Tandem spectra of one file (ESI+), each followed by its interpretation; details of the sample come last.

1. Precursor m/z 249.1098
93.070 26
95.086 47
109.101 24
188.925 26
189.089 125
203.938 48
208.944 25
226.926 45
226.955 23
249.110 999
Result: Fragments with one fitting formula: 109.101 C8H13+, 95.086 C7H11+, 93.070 C7H9+. Elutes at 3.5 min.

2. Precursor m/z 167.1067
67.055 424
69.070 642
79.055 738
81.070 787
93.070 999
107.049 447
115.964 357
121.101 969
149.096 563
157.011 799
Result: Fragments with one fitting formula: 107.049 C7H7O+, 93.070 C7H9+, 81.070 C6H9+, 79.055 C6H7+, 69.070 C5H9+, 67.055 C5H7+. Elutes at 3.5 min.

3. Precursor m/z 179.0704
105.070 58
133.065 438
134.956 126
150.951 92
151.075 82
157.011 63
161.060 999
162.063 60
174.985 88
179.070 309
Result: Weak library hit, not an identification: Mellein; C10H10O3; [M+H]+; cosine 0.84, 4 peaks. Fragments with one fitting formula: 105.070 C8H9+. Elutes at 3.5 min.

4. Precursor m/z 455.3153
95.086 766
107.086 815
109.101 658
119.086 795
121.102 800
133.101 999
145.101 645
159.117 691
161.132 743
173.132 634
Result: Fragments with one fitting formula: 119.086 C9H11+, 109.101 C8H13+, 107.086 C8H11+, 95.086 C7H11+. Elutes at 3.6 min.

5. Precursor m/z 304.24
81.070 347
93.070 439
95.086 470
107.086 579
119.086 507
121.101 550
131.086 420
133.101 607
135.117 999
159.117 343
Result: Fragments with one fitting formula: 131.086 C10H11+, 119.086 C9H11+, 107.086 C8H11+, 95.086 C7H11+, 93.070 C7H9+, 81.070 C6H9+. Elutes at 3.6 min.

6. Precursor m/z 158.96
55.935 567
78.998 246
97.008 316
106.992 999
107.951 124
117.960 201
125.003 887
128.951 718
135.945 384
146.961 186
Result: Likely inorganic or metal-containing ion. Confidence 0.80. Elutes at 3.6 min.

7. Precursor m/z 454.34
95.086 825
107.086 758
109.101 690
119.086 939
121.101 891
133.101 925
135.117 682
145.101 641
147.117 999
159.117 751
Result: The ion is C30H45O3+. The selected precursor is its M+1 isotope peak. Confidence 0.93. Elutes at 3.7 min.

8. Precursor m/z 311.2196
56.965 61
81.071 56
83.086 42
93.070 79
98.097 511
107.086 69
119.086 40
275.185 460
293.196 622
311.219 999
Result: Fragments with one fitting formula: 107.086 C8H11+, 98.097 C6H12N+, 93.070 C7H9+, 83.086 C6H11+, 81.071 C6H9+. Elutes at 3.7 min.

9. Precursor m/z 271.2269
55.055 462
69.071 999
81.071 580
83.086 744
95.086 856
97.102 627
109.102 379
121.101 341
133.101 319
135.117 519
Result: Fragments with one fitting formula: 109.102 C8H13+, 97.102 C7H13+, 95.086 C7H11+, 83.086 C6H11+, 81.071 C6H9+, 69.071 C5H9+, 55.055 C4H7+. Elutes at 3.7 min.

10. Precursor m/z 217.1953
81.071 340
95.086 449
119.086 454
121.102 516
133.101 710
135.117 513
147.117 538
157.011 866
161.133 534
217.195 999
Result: Fragments with one fitting formula: 119.086 C9H11+, 95.086 C7H11+, 81.071 C6H9+. Elutes at 3.7 min.

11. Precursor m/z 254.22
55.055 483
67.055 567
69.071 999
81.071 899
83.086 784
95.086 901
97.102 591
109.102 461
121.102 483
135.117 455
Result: Ion formula probably C16H29O2+. The selected precursor is its M+1 isotope peak. Confidence 0.71. Elutes at 3.7 min.

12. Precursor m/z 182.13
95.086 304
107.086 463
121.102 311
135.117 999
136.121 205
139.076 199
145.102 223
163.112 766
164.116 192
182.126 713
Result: Fragments with one fitting formula: 107.086 C8H11+, 95.086 C7H11+. Elutes at 3.7 min.

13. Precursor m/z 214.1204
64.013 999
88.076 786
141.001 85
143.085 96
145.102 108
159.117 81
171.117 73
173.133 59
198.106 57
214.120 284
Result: Fragments with one fitting formula: 171.117 C13H15+, 143.085 C11H11+, 88.076 C4H10NO+. Elutes at 3.7 min.

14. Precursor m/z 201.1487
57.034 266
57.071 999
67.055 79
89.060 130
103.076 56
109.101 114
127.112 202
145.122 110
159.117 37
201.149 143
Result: Fragments with one fitting formula: 109.101 C8H13+, 103.076 C5H11O2+, 89.060 C4H9O2+, 67.055 C5H7+, 57.071 C4H9+, 57.034 C3H5O+. Elutes at 3.8 min.

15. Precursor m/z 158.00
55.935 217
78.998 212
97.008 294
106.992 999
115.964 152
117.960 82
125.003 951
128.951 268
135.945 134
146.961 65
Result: Likely inorganic or metal-containing ion. Confidence 0.80. Elutes at 3.8 min.

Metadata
Organism or sample type: Euphorbiaceae
Instrument: Q-Exactive Plus
Preparation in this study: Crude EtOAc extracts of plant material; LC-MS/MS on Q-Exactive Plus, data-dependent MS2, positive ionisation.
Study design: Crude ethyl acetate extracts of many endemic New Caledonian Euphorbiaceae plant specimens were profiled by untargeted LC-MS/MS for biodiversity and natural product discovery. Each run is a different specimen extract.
Method: Q-Exactive Plus, ddMS2, positive mode
Material: plant crude extract
Extract: ethyl acetate
Setting: New Caledonia
Study: New Caledonian Euphorbiaceae part2
